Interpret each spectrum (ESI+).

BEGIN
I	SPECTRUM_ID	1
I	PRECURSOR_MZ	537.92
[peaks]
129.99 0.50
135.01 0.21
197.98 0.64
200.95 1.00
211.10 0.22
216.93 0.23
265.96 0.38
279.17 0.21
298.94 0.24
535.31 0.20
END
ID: Reads as inorganic or metal-containing ion. It comes off at 11.6 min.

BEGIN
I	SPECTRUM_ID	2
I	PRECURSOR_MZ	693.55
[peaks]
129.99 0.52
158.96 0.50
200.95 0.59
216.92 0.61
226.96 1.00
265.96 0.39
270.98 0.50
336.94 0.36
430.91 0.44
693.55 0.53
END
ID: Reads as inorganic or metal-containing ion. It comes off at 12.3 min.

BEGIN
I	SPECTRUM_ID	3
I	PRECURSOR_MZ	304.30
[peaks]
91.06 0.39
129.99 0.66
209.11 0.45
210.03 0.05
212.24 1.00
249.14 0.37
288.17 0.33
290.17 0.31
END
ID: Tentative composition C21H38N+. This scan alone may not settle the call. It comes off at 12.5 min.

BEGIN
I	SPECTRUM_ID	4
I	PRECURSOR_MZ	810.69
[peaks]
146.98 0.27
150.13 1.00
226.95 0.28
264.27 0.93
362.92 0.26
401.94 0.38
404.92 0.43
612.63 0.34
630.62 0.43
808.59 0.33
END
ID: Tentative composition C48H92NO8+. It comes off at 12.9 min.

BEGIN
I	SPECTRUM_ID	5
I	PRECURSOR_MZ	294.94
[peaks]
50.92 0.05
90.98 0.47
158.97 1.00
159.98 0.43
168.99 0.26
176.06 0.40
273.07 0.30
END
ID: Reads as inorganic or metal-containing ion. It comes off at 13.0 min.

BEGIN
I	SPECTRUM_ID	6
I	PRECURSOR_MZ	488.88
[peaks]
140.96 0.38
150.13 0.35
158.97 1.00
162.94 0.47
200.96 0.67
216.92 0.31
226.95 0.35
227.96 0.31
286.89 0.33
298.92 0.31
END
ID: Reads as inorganic or metal-containing ion. It comes off at 13.0 min.

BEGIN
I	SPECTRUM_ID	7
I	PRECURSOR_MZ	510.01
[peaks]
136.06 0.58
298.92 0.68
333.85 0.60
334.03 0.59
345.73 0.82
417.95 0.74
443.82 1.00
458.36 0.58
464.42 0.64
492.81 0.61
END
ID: Reads as inorganic or metal-containing ion. It comes off at 13.3 min.

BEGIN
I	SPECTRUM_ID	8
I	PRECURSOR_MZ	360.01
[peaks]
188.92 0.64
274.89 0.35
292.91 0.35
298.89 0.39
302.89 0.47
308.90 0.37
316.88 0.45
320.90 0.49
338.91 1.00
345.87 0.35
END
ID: Reads as inorganic or metal-containing ion. It comes off at 13.4 min.

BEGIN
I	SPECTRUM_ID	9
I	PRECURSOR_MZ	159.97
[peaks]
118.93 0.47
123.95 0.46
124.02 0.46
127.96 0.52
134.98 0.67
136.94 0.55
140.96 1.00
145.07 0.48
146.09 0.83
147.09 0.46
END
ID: Reads as inorganic or metal-containing ion. It comes off at 13.5 min.

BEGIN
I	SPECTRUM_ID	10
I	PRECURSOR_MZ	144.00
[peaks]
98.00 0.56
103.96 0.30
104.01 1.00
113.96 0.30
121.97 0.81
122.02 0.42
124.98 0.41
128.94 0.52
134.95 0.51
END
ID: Reads as inorganic or metal-containing ion. It comes off at 13.6 min.

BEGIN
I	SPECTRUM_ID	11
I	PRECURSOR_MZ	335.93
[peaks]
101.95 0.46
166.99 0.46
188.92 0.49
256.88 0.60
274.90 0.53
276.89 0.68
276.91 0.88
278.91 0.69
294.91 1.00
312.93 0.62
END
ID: Reads as inorganic or metal-containing ion. It comes off at 14.0 min.

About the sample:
Organism: Homo sapiens
Instrument: maXis
Method: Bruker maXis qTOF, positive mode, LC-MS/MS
Extract: ethyl acetate then methanol
Clinical group: cystic fibrosis
Material: sputum
Study: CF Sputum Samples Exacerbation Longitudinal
Keywords: cystic fibrosis, sputum
Repository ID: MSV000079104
